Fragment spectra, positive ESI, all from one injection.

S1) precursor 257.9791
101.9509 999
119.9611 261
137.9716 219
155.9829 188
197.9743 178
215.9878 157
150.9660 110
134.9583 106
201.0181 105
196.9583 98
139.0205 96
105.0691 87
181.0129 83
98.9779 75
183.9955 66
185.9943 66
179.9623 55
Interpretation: Reads as inorganic or metal-containing ion. RT = 3.6 min

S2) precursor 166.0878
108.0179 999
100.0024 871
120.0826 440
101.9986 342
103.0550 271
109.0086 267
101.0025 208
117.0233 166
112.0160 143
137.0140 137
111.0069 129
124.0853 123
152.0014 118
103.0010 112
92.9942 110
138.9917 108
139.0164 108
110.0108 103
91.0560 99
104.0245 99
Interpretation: Mass differences fit CH2O2 to 120.0826. RT = 2.8 min

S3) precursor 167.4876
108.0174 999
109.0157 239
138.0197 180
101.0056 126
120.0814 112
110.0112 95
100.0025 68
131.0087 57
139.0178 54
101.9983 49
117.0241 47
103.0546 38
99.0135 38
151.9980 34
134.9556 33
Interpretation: No confident match or formula. RT = 0.5 min

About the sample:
Mass spectrometer: impact HD
Sample metadata: run type: standard
Study: Mixture of 33 substrates commonly found in diet - Stability test
